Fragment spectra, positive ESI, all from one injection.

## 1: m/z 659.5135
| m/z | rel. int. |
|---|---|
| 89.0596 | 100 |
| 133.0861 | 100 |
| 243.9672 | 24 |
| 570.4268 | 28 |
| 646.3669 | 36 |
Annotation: C33H72NO11+; most likely C33H68O11 as [M+NH4]+. No structure assigned. Likely class: Organooxygen compounds. What was isolated is the M+1 isotope of that ion. Estimated probability 0.77. Eluted at 1280 s. CE 30.

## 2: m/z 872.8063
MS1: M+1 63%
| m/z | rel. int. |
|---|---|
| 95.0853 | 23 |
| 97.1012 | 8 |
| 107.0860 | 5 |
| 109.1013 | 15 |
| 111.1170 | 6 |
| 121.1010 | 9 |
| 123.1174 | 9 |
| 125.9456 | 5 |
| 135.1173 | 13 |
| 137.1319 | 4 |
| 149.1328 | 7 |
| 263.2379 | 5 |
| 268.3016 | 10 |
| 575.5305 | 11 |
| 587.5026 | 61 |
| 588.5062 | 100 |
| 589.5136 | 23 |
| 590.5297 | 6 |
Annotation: Peaks explained: 587.5026 C38H67O4+, 109.1013 C8H13+, 95.0853 C7H11+. Composition C56H106NO5+; not identified further. Eluted at 1281 s. CE 30.

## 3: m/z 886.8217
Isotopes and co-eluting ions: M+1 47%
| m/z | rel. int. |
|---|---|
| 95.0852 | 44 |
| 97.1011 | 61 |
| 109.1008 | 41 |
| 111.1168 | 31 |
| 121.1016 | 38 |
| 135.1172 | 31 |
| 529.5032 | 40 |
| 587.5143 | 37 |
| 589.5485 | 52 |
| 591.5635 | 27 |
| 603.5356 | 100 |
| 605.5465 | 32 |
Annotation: Assigned ions: 135.1172 C10H15+, 121.1016 C9H13+, 111.1168 C8H15+, 109.1008 C8H13+, 97.1011 C7H13+, 95.0852 C7H11+. Composition C57H108NO5+; not identified further. Eluted at 1280 s. CE 30.

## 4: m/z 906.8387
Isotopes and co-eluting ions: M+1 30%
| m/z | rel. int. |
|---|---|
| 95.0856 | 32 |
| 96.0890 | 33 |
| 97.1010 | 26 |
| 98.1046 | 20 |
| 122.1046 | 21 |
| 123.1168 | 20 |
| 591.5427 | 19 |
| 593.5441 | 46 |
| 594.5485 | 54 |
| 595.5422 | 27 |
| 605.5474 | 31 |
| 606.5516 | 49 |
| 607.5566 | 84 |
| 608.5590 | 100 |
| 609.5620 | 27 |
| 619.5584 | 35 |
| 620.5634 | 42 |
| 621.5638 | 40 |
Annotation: Ion formula probably C57H110NO6+. What was isolated is the M+2 isotope of that ion. Eluted at 1281 s. CE 30.

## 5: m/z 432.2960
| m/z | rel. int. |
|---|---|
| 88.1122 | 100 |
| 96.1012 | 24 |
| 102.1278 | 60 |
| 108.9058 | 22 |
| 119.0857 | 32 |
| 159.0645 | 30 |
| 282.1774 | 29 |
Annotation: Main product ions: 159.0645 C7H11O4+, 119.0857 C9H11+, 102.1278 C6H16N+, 88.1122 C5H14N+. Ion formula probably C22H42NO7+. Estimated probability 0.72. Eluted at 1279 s. CE 30.
Candidates for C22H38O7 [M+NH4]+, with the chance of each: Ascorbyl palmitate, CCCCCCCCCCCCCCCC(=O)OCC(O)C1OC(=O)C(O)=C1O 14%; not listed 86%

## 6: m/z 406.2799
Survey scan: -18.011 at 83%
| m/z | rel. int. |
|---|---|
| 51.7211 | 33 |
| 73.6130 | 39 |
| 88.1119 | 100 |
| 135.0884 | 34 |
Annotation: Ion formula probably C20H40NO7+. Another ion of the same compound would help confirm this. Estimated probability 0.76. Eluted at 1280 s. CE 30.

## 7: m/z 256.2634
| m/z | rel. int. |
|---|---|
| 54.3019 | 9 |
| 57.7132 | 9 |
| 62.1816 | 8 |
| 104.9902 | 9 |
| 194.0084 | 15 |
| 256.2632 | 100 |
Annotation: Ion formula probably C16H34NO+. May be an in-source fragment. Eluted at 1281 s. CE 30.

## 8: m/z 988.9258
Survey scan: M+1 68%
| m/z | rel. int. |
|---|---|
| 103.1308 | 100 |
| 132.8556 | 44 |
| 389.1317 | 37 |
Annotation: Ion formula probably C63H122NO6+. Some main peaks are unassigned, so the spectrum may be mixed. Eluted at 1281 s. CE 30.

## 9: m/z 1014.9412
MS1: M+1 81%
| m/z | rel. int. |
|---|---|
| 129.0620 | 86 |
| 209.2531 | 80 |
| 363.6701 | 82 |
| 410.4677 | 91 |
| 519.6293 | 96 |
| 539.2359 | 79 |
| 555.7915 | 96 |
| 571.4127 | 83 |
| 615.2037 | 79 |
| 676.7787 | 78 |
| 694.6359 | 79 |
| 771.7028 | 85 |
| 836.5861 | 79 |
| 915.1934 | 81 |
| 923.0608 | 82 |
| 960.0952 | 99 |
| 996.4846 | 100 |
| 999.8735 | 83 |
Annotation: Ion formula probably C65H124NO6+. This scan alone may not settle the call. Some main peaks are unassigned, so the spectrum may be mixed. Eluted at 1281 s. CE 30.

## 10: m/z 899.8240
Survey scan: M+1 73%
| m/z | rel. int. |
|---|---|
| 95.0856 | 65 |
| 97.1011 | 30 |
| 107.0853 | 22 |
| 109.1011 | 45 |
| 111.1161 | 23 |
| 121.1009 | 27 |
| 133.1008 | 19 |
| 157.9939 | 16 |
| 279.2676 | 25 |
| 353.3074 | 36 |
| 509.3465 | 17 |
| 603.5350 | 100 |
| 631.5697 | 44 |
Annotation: Small ions: 133.1008 C10H13+, 121.1009 C9H13+, 109.1011 C8H13+, 107.0853 C8H11+, 97.1011 C7H13+, 95.0856 C7H11+. Eluted at 1280 s. CE 30.

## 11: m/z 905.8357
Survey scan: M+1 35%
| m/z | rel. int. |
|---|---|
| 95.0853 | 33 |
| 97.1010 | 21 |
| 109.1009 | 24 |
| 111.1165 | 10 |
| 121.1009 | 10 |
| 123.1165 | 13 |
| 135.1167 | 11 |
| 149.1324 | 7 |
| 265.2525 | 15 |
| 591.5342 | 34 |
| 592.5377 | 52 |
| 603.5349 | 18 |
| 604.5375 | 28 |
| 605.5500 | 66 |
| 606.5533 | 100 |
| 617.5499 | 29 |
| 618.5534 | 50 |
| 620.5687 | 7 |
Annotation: Composition C57H110NO6+; not identified further. Likely class: Glycerolipids. What was isolated is the M+1 isotope of that ion. Estimated probability 0.96. Eluted at 1279 s. CE 30.

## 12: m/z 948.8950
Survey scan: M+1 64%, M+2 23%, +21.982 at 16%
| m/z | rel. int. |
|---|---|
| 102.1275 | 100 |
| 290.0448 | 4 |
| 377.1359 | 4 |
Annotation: Composition C60H118NO6+; not identified further. Likely class: Glycerolipids. Estimated probability 0.95. Eluted at 1281 s. CE 30.

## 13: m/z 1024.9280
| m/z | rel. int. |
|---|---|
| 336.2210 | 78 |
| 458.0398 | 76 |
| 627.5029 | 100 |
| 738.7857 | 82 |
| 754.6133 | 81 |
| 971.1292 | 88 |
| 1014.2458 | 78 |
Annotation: Ion formula probably C66H122NO6+. This scan alone may not settle the call. Eluted at 1280 s. CE 30.

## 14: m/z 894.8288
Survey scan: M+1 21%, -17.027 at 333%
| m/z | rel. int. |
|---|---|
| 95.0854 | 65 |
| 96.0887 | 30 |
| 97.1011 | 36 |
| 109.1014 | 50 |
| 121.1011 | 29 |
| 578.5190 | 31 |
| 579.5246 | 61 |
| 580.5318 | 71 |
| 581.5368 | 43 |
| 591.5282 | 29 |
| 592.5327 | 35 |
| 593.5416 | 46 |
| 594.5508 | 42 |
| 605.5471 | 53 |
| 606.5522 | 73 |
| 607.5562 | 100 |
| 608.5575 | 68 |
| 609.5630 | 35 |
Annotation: Ion formula probably C56H110NO6+. What was isolated is the M+2 isotope of that ion. Eluted at 1279 s. CE 30.

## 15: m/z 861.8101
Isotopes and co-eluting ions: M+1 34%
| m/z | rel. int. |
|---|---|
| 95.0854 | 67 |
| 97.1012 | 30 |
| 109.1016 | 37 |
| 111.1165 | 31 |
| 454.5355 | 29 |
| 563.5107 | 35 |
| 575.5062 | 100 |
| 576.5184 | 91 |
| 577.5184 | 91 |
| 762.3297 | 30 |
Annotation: Ion formula probably C55H106NO5+. What was isolated is the M+1 isotope of that ion. Eluted at 1280 s. CE 30.

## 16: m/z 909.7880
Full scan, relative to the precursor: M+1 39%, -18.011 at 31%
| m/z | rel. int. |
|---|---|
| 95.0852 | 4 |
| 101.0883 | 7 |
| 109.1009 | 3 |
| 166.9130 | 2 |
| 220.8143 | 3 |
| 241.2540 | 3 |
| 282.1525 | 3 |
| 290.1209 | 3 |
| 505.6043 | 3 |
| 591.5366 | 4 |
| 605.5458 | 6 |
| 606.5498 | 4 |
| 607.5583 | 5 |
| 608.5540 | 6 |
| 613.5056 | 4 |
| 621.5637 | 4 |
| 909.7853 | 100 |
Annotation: Ion formula probably C57H106NaO6+. This scan alone may not settle the call. Eluted at 1282 s. CE 30.

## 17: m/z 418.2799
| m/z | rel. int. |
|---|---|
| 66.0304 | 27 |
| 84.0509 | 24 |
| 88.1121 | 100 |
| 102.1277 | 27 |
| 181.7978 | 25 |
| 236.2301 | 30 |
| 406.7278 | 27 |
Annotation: Ion formula probably C21H40NO7+. Another ion of the same compound would help confirm this. Eluted at 1279 s. CE 30.

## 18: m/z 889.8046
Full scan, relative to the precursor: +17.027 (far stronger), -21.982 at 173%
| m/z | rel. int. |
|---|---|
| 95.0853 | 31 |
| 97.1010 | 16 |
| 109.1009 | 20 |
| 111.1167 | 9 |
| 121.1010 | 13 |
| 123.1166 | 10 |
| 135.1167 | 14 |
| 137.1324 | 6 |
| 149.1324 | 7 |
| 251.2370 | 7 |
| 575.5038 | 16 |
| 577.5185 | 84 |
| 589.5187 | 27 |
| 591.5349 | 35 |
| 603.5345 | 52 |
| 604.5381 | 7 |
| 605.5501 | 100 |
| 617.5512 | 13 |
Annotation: Ion formula probably C56H106NO6+. Eluted at 1281 s. CE 30.

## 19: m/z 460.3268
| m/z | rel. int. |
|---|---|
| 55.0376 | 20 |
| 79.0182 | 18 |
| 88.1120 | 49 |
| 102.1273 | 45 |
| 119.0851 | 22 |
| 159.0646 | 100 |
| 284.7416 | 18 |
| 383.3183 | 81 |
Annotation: Small ions: 159.0646 C7H11O4+, 119.0851 C9H11+, 102.1273 C6H16N+, 88.1120 C5H14N+, 79.0182 C5H3O+. Eluted at 1280 s. CE 30.

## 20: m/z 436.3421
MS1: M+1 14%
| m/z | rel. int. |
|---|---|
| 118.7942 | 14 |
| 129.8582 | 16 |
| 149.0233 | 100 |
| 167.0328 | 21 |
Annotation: Composition C26H46NO4+; not identified further. Likely class: Benzene and substituted derivatives. Estimated probability 0.92. Eluted at 1279 s. CE 30.
Candidates for C26H42O4 [M+NH4]+, with the chance of each: Dinonyl phthalate, CCCCCCCCCOC(=O)c1ccccc1C(=O)OCCCCCCCCC 18%; 2-octadecoxycarbonylbenzoic acid, CCCCCCCCCCCCCCCCCCOC(=O)c1ccccc1C(=O)O 5%; Octyl decyl phthalate, CCCCCCCCCCOC(=O)c1ccccc1C(=O)OCCCCCCCC 4%; bis(2-ethylheptyl) benzene-1,2-dicarboxylate, CCCCCC(CC)COC(=O)c1ccccc1C(=O)OCC(CC)CCCCC 3%; not listed 70%

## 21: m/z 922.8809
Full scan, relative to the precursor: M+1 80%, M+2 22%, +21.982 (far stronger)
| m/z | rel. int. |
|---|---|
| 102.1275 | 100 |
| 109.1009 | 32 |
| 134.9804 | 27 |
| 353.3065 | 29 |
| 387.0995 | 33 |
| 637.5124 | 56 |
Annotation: Ion formula probably C58H116NO6+. This scan alone may not settle the call. Estimated probability 0.74. Eluted at 1279 s. CE 30.

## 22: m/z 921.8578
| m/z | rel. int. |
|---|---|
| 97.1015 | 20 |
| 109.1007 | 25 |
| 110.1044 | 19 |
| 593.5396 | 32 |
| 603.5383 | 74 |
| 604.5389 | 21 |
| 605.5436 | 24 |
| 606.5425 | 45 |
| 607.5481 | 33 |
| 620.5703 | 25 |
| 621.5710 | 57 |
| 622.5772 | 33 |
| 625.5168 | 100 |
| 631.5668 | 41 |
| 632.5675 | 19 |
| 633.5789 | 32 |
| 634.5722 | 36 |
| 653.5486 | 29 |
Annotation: Composition C57H113N2O6+; not identified further. Another ion of the same compound would help confirm this. The spectrum may be mixed. Eluted at 1281 s. CE 30.

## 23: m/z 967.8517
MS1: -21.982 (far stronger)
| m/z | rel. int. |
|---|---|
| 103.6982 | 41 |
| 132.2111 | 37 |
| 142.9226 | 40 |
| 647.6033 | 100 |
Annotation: Ion formula probably C62H112NO6+. What was isolated is the M+1 isotope of that ion. Eluted at 1281 s. CE 30.

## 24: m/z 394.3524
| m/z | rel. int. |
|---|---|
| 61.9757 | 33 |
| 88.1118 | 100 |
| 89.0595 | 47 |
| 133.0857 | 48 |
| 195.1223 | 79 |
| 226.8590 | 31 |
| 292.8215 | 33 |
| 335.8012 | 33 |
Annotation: Ion formula probably C21H48NO5+. Estimated probability 0.75. Eluted at 1279 s. CE 30.

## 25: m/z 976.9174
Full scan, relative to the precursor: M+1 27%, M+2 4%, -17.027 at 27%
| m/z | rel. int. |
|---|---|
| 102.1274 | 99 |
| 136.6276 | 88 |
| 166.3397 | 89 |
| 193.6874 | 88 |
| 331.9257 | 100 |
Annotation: Ion formula probably C62H120NO6+. What was isolated is the M+2 isotope of that ion. Eluted at 1280 s. CE 30.

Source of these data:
Species: Caenorhabditis elegans
Instrument: Thermo Orbitrap ID-X Tribrid
Study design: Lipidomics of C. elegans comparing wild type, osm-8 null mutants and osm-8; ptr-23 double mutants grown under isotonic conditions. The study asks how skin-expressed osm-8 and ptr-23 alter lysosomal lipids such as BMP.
This injection: method: positive mode lipidomics, C18; genotype: osm-8(dr170) ptr-23(dr180) double mutant; medium: NGM plates with OP50, 51 mM NaCl; time: day 1 adult; material: whole worms (day 1 adults)
Data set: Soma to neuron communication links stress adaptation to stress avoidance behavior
